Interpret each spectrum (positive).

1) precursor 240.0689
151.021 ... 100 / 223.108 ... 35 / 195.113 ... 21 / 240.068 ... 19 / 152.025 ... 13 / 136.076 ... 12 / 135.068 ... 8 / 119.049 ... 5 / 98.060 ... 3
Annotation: Main product ions: 151.021 C8H7OS+, 136.076 C8H10NO+, 119.049 C8H7O+. C11H14NO3S+; most likely C11H13NO3S as [M+H]+. No structure assigned. It comes off at 72 s.
Possible structures for C11H13NO3S [M+H]+ (probability): 0.17 O=C(O)C1CSC(Cc2ccc(O)cc2)N1 (in silico); 0.83 not listed

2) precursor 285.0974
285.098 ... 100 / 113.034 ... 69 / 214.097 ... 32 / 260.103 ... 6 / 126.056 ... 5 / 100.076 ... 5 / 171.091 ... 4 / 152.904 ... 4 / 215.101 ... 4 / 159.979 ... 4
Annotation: Small ions: 171.091 C11H11N2+, 113.034 C4H5N2O2+, 100.076 C5H10NO+. It comes off at 51 s.

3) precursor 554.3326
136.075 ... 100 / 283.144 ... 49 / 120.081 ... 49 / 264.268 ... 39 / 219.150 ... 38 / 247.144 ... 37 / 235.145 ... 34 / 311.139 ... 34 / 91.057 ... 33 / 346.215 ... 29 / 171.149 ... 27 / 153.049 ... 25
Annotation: Small ions: 171.149 C9H19N2O+, 136.075 C8H10NO+, 120.081 C8H10N+. It comes off at 39 s.

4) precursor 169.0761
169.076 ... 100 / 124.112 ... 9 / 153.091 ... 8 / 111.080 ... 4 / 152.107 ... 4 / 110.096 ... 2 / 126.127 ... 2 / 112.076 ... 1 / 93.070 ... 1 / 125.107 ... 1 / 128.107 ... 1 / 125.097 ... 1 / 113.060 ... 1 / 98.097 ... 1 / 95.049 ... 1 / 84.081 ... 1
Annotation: Small ions: 93.070 C7H9+. It comes off at 182 s.

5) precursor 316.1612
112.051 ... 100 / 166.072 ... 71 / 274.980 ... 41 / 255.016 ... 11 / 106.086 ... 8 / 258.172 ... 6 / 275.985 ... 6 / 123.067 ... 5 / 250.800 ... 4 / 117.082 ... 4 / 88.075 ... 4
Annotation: Small ions: 166.072 C6H8N5O+, 112.051 C4H6N3O+, 106.086 C4H12NO2+. It comes off at 181 s.

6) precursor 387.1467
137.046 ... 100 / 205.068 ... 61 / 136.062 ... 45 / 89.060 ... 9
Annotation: Small ions: 137.046 C5H5N4O+, 136.062 C5H6N5+, 89.060 C4H9O2+. It comes off at 155 s.

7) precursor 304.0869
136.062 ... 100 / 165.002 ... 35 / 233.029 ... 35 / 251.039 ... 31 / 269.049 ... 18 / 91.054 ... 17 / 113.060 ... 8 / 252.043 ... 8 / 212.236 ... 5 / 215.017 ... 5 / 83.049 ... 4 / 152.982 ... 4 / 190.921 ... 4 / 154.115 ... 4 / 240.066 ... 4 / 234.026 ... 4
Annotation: Neutral losses: H2O + NH3 to 269.049. Small ions: 136.062 C5H6N5+, 91.054 C7H7+. It comes off at 161 s.

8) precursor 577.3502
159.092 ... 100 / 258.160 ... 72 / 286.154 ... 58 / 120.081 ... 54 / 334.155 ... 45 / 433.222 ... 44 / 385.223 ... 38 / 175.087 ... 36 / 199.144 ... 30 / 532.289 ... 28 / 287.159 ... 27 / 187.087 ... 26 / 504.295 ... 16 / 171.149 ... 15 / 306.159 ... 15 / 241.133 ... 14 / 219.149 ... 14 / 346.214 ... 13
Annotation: Ion formula probably C32H45N6O4+. It comes off at 38 s.

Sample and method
Sample origin: Homo sapiens
Instrument: Q Exactive
Study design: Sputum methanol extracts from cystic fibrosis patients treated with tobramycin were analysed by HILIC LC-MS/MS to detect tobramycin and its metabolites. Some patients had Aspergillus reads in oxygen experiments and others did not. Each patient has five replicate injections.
Sample: clinical group: cystic fibrosis; aspergillus reads: present; extract: methanol, then water/methanol 4:1; treatment: tobramycin; method: HILIC positive DDA Q Exactive; material: sputum
Title: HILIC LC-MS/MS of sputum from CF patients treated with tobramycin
